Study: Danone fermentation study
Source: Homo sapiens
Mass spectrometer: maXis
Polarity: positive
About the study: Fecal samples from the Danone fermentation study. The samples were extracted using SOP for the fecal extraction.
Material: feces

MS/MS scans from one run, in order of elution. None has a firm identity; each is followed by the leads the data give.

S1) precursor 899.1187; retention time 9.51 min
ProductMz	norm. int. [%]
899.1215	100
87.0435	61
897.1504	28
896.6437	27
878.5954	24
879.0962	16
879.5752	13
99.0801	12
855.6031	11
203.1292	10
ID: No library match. Formula: undetermined. By mass alone: 99.0801 C6H11O+, 87.0435 C4H7O2+.

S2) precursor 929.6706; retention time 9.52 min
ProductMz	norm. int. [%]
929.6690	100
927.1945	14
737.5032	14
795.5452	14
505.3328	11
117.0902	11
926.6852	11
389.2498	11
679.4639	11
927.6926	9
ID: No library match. Formula: undetermined. By mass alone: 117.0902 C6H13O2+.

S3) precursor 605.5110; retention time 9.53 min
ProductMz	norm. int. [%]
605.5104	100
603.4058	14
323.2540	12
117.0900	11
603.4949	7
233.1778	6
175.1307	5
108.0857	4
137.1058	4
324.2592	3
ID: Composition C36H70NaO5+; not identified further. This ion alone may not settle the call.

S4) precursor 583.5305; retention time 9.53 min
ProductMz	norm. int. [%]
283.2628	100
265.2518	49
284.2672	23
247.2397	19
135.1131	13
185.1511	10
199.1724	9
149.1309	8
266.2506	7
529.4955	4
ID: Composition C36H71O5+; not identified further. This scan alone may not settle the call.

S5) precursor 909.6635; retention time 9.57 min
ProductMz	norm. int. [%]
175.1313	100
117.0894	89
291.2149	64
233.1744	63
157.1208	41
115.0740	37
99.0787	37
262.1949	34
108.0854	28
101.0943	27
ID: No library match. Formula: undetermined.

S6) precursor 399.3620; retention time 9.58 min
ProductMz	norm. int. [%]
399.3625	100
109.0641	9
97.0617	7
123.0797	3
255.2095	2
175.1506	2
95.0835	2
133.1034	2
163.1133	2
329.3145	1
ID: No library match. Formula: undetermined. By mass alone: 123.0797 C8H11O+, 109.0641 C7H9O+.

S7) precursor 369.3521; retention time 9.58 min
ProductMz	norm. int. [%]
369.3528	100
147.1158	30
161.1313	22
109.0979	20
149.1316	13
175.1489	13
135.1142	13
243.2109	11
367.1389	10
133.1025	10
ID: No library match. Formula: undetermined. By mass alone: 161.1313 C12H17+, 149.1316 C11H17+, 147.1158 C11H15+.

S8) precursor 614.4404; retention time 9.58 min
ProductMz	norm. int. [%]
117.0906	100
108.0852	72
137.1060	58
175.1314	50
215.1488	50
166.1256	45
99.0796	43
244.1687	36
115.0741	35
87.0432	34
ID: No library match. Formula: undetermined. By mass alone: 137.1060 C8H13N2+, 117.0906 C6H13O2+, 99.0796 C6H11O+, 87.0432 C4H7O2+.

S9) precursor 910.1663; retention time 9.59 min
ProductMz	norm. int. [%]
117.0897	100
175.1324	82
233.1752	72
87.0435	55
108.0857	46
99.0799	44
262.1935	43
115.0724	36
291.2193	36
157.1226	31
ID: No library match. Formula: undetermined. By mass alone: 99.0799 C6H11O+, 87.0435 C4H7O2+.

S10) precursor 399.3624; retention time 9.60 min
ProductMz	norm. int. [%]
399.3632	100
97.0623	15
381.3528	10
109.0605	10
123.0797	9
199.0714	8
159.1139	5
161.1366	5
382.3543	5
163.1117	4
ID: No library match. Formula: undetermined. By mass alone: 123.0797 C8H11O+.

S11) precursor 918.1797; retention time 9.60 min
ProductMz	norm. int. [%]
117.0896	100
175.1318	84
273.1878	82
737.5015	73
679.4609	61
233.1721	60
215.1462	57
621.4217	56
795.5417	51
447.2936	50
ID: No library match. Formula: undetermined.

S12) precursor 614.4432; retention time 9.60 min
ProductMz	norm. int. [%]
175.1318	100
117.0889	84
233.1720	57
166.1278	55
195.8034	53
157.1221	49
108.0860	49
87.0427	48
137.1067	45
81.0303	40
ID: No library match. Formula: undetermined. By mass alone: 157.1221 C9H17O2+, 137.1067 C8H13N2+.

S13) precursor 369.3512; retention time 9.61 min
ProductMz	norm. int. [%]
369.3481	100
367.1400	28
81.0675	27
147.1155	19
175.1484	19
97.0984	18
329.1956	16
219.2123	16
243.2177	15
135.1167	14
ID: Composition C27H45+; not identified further. This scan alone may not settle the call.

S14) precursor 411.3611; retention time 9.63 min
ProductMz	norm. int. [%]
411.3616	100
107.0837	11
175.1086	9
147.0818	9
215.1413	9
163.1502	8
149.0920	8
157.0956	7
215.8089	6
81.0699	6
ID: Composition C29H47O+; not identified further. This scan alone may not settle the call.

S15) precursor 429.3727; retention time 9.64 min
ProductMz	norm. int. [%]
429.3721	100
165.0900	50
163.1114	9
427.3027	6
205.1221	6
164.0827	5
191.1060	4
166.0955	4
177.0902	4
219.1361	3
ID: Ion C29H49O2+, likely [M+H]+ of C29H48O2; structure open. Likely class: Prenol lipids. Confidence 0.72.
Candidates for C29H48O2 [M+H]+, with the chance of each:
0.30 C=C(C)CCCC(C)CCCC(C)CCCC1(C)CCc2c(C)c(O)c(C)c(C)c2O1
0.03 C=C(C)C(CCC(C)CCCC(C)C)CCC1(C)CCc2c(C)c(O)c(C)c(C)c2O1
0.67 other
Peak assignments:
m/z 163.1114 C11H15O+
m/z 165.0900 C10H13O2+
m/z 177.0902 C11H13O2+
m/z 191.1060 C12H15O2+
m/z 205.1221 C13H17O2+
m/z 219.1361 C14H19O2+
m/z 429.3721 C29H49O2+ precursor

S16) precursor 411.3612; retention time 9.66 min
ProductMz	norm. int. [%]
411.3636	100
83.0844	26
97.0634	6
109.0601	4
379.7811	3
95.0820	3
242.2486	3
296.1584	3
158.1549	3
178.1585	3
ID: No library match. Formula: undetermined. By mass alone: 83.0844 C6H11+.

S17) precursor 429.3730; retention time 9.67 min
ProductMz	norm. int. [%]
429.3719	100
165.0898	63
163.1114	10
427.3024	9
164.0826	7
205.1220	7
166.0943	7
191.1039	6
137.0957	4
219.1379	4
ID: Ion C29H49O2+, likely [M+H]+ of C29H48O2; structure open. Likely class: Prenol lipids. Confidence 0.72.
Candidates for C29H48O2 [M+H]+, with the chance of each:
0.30 C=C(C)CCCC(C)CCCC(C)CCCC1(C)CCc2c(C)c(O)c(C)c(C)c2O1
0.03 C=C(C)C(CCC(C)CCCC(C)C)CCC1(C)CCc2c(C)c(O)c(C)c(C)c2O1
0.67 other
Peak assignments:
m/z 137.0957 C9H13O+
m/z 163.1114 C11H15O+
m/z 164.0826 C10H12O2+•
m/z 165.0898 C10H13O2+
m/z 205.1220 C13H17O2+
m/z 429.3719 C29H49O2+ precursor

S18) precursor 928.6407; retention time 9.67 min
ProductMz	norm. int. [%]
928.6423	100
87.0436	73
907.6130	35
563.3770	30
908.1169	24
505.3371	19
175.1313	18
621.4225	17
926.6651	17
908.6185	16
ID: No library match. Formula: undetermined. By mass alone: 87.0436 C4H7O2+.

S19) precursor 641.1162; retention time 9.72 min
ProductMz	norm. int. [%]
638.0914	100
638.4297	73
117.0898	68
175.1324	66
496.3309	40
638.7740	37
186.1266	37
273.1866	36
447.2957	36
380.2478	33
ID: Ion formula probably C30H25O16+. This scan alone may not settle the call. Some main peaks are unassigned, so the spectrum may be mixed.

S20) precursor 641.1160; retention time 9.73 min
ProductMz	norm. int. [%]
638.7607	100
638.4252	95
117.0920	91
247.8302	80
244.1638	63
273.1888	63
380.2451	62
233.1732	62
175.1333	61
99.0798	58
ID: Ion formula probably C30H25O16+. This scan alone may not settle the call. Some main peaks are unassigned, so the spectrum may be mixed.

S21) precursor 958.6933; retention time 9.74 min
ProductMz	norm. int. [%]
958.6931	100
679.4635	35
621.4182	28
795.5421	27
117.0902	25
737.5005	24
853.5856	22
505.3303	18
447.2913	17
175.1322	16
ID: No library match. Formula: undetermined. By mass alone: 117.0902 C6H13O2+.

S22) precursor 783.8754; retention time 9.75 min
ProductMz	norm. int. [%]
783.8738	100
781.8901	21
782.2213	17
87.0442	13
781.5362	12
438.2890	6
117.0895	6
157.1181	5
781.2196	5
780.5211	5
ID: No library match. Formula: undetermined. By mass alone: 87.0442 C4H7O2+.

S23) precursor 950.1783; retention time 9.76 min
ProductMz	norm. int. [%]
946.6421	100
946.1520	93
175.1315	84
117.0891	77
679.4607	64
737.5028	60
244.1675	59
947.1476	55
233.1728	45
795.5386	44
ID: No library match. Formula: undetermined.

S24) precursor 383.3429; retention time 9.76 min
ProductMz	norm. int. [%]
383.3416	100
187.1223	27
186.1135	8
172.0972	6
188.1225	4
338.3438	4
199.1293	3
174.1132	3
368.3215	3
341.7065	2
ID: Ion formula probably C26H43N2+. This scan alone may not settle the call. Confidence 0.77.
Peak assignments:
m/z 186.1135 C12H14N2+•
m/z 187.1223 C12H15N2+
m/z 383.3416 C26H43N2+ precursor

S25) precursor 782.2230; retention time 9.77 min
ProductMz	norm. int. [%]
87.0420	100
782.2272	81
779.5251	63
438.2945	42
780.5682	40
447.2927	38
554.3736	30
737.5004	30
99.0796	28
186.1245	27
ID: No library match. Formula: undetermined. By mass alone: 99.0796 C6H11O+.

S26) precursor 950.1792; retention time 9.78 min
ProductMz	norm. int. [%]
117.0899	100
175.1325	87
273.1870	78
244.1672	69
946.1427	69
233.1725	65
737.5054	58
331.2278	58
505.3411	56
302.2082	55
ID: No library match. Formula: undetermined.

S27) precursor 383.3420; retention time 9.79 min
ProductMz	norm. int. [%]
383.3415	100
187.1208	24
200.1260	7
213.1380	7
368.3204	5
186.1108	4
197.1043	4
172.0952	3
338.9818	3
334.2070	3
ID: Ion formula probably C26H43N2+. This scan alone may not settle the call.

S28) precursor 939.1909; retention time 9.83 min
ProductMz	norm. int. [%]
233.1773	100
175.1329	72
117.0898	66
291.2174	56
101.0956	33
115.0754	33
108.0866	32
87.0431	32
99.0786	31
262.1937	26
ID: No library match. Formula: undetermined. By mass alone: 115.0754 C6H11O2+, 101.0956 C6H13O+, 87.0431 C4H7O2+.

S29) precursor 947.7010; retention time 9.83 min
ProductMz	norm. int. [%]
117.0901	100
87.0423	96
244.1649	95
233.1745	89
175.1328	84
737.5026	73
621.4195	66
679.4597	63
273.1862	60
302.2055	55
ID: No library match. Formula: undetermined. By mass alone: 117.0901 C6H13O2+.

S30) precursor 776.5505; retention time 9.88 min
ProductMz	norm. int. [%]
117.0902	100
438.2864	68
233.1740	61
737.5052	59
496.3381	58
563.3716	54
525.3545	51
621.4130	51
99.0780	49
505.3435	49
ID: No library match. Formula: undetermined. By mass alone: 117.0902 C6H13O2+.

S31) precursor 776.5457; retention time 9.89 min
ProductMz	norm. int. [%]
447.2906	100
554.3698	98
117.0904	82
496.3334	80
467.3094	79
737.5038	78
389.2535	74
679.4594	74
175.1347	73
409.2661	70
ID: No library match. Formula: undetermined. By mass alone: 117.0904 C6H13O2+.

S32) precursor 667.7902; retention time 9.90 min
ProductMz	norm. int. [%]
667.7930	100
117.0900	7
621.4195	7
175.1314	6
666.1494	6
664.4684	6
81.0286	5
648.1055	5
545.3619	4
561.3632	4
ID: Reads as inorganic or metal-containing ion. This scan alone may not settle the call. Confidence 0.78.

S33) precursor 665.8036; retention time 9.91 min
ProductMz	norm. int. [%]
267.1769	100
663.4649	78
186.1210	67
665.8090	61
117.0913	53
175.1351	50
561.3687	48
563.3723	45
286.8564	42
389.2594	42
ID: Reads as inorganic or metal-containing ion. This scan alone may not settle the call. Confidence 0.78.

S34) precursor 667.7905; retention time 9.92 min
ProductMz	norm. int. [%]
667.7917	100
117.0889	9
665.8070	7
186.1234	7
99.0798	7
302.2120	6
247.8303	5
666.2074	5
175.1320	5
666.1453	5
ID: Reads as inorganic or metal-containing ion. This scan alone may not settle the call. Confidence 0.78.
